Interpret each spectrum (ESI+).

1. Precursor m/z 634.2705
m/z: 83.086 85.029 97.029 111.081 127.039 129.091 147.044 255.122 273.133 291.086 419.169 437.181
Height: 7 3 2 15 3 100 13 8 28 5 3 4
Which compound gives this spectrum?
Best ion formula, uncertain: C28H44NO15+. Another ion of the same compound would help confirm this. (p = 0.77). Eluted at 4.5 min.

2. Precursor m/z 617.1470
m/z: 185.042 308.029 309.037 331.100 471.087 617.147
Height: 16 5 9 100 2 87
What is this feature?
Fragments: 331.100 C12H20NaO9+, 309.037 C15H10NaO6+, 185.042 C6H10NaO5+. Likely kaempferol-3-O-rutinoside, CC1OC(OCC2OC(Oc3c(-c4ccc(O)cc4)oc4cc(O)cc(O)c4c3=O)C(O)C(O)C2O)C(O)C(O)C1O or a close isomer (C27H30O15, [M+Na]+). (p = 0.83). Eluted at 4.4 min.
Candidates for C27H30O15 [M+Na]+, with the chance of each: 83% kaempferol-3-O-rutinoside, CC1OC(OCC2OC(Oc3c(-c4ccc(O)cc4)oc4cc(O)cc(O)c4c3=O)C(O)C(O)C2O)C(O)C(O)C1O; 17% something else

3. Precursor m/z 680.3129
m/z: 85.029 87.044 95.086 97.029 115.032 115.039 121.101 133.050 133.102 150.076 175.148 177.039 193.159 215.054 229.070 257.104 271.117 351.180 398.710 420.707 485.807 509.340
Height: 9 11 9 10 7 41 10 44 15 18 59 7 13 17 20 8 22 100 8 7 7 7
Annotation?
Fragment formulas: 351.180 C19H27O6+, 271.117 C13H19O6+, 229.070 C10H13O6+, 175.148 C13H19+, 133.050 C5H9O4+, 115.039 C5H7O3+. C30H50NO16+; most likely C30H46O16 as [M+NH4]+. No structure assigned. (p = 0.83). Eluted at 4.3 min.

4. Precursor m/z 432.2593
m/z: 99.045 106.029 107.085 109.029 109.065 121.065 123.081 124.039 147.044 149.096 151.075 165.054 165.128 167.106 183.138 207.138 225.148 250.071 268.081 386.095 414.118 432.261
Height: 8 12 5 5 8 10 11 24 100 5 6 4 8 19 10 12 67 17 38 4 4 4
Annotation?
Best ion formula, uncertain: C21H38NO8+. This scan alone may not settle the call. (p = 0.83). Eluted at 4.6 min.

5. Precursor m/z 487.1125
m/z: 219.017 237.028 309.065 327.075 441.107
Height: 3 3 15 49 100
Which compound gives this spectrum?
Likely metal adduct ion. (p = 0.55). Eluted at 3.8 min.

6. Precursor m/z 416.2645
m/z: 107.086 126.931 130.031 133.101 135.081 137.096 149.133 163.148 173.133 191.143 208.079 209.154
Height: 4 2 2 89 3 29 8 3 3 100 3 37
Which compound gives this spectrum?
Fragments: 209.154 C13H21O2+, 191.143 C13H19O+, 137.096 C9H13O+, 133.101 C10H13+. C21H38NO7+; most likely C21H34O7 as [M+NH4]+. No structure assigned. (p = 0.74). Eluted at 4.7 min.

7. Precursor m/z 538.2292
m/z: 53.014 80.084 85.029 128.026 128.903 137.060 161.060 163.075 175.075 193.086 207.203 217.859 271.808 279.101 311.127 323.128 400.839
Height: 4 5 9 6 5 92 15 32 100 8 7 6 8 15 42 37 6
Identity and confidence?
Fragment formulas: 311.127 C19H19O4+, 175.075 C11H11O2+, 137.060 C8H9O2+. [M+NH4]+ of C26H32O11; a weak lead is COc1cc(C2Oc3c(OC)cc(C=CCO)cc3C2COC2OC(CO)C(O)C(O)C2O)ccc1O or something close to it. (p = 0.51). Eluted at 4.8 min.
Candidates for C26H32O11 [M+NH4]+, with the chance of each: 30% Dehydrodiconiferyl alcohol 4-O-beta-D-glucopyranoside, COc1cc(C2Oc3c(OC)cc(C=CCO)cc3C2CO)ccc1OC1OC(CO)C(O)C(O)C1O; 5% COc1cc(C2Oc3c(OC)cc(C=CCO)cc3C2COC2OC(CO)C(O)C(O)C2O)ccc1O; 5% COc1cc(C2Oc3c(OC)cc(C=CCOC4OC(CO)C(O)C(O)C4O)cc3C2CO)ccc1O; 60% something else

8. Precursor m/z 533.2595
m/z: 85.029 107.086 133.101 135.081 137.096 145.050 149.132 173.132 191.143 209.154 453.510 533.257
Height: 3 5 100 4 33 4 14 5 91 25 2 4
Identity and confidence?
Losses from the precursor: C12H20O10 to 209.154. Fragment formulas: 191.143 C13H19O+, 137.096 C9H13O+, 133.101 C10H13+. [M+H]+ of C25H40O12; a weak lead is CC1=CC(=O)CC(C)(C)C1C=CC(C)OC1OC(CO)C(O)C(O)C1OC1OC(CO)C(O)C(O)C1O or something close to it. (p = 0.51). Eluted at 4.6 min.
Candidates for C25H40O12 [M+H]+, with the chance of each: 12% CC1=CC(=O)CC(C)(C)C1C=CC(C)OC1OC(CO)C(O)C(O)C1OC1OC(CO)C(O)C(O)C1O; 11% CC1=CC(=O)CC(C)(C)C1C=CC(C)OC1OC(COC2OC(CO)C(O)C(O)C2O)C(O)C(O)C1O; 77% something else

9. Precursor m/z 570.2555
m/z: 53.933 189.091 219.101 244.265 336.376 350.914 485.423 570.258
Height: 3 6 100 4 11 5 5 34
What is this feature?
Main product ions: 219.101 C13H15O3+, 189.091 C12H13O2+. Best ion formula, uncertain: C27H40NO12+. (p = 0.79). Eluted at 4.6 min.
Candidates for C27H36O12 [M+NH4]+, with the chance of each: 14% 5'-Methoxyisolariciresinol 3alpha-O-beta-glucopyranoside, COc1cc2c(cc1O)C(c1cc(OC)c(O)c(OC)c1)C(COC1OC(CO)C(O)C(O)C1O)C(CO)C2; 7% COc1cc2c(cc1OC1OC(CO)C(O)C(O)C1O)C(c1cc(OC)c(O)c(OC)c1)C(CO)C(CO)C2; 5% COc1cc2c(cc1O)C(c1cc(OC)c(O)c(OC)c1)C(CO)C(COC1OC(CO)C(O)C(O)C1O)C2; 74% something else

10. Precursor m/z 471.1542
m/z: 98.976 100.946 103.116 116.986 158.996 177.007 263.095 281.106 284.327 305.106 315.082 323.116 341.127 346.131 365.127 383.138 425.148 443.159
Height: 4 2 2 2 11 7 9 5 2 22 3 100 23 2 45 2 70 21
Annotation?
Losses from the precursor: CO to 443.159, CH2O2 to 425.148. Eluted at 3.9 min.

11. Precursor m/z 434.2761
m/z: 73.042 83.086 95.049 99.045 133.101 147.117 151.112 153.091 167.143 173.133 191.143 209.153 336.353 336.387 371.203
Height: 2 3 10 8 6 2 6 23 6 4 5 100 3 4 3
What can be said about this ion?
Main product ions: 209.153 C13H21O2+, 153.091 C9H13O2+. C21H40NO8+; most likely C21H36O8 as [M+NH4]+. No structure assigned. (p = 0.74). Eluted at 4.7 min.

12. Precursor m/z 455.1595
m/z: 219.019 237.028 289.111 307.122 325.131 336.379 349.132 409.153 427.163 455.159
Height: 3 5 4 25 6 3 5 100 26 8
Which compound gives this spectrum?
Losses from the precursor: CH2O2 to 409.153. Candidate ion formulas, none certain: C19H27N4O7S+ (88% of fragment height). Eluted at 4.7 min.

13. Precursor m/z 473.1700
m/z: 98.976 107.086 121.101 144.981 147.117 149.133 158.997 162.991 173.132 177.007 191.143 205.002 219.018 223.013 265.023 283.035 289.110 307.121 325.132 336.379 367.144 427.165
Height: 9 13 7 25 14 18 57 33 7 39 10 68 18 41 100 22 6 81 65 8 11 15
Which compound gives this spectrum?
Losses from the precursor: CH2O2 to 427.165. By mass alone: 173.132 C13H17+, 149.133 C11H17+, 147.117 C11H15+, 121.101 C9H13+, 107.086 C8H11+. Candidate ion formulas, none certain: C18H35O10P2+ (97% of fragment height). Eluted at 3.9 min.

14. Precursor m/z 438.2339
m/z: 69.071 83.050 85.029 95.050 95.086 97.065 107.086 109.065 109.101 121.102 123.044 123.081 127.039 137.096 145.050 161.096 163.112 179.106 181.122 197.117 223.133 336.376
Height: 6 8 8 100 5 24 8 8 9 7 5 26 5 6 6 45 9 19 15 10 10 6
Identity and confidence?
Best ion formula, uncertain: C19H36NO10+. Another ion of the same compound would help confirm this. (p = 0.55). Eluted at 4.2 min.

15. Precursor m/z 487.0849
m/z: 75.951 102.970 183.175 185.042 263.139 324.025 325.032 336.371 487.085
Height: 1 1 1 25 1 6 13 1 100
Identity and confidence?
Losses from the precursor: C6H10O5 to 325.032. Fragments: 325.032 C15H10NaO7+, 185.042 C6H10NaO5+. [M+Na]+ of C21H20O12; a weak lead is Hyperoside, O=c1c(OC2OC(CO)C(O)C(O)C2O)c(-c2ccc(O)c(O)c2)oc2cc(O)cc(O)c12 or something close to it. Likely class: Flavonoids. (p = 0.65). Eluted at 4.6 min.
Candidates for C21H20O12 [M+Na]+, with the chance of each: 65% Hyperoside, O=c1c(OC2OC(CO)C(O)C(O)C2O)c(-c2ccc(O)c(O)c2)oc2cc(O)cc(O)c12; 8% Isoquercitroside, O=c1c(OC2OC(C(O)CO)C(O)C2O)c(-c2ccc(O)c(O)c2)oc2cc(O)cc(O)c12; 27% something else

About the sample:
Species: Pachypodium horombense
MS platform: Orbitrap Fusion
Material: leaf
Setting: botanical garden, adult live plants
Title: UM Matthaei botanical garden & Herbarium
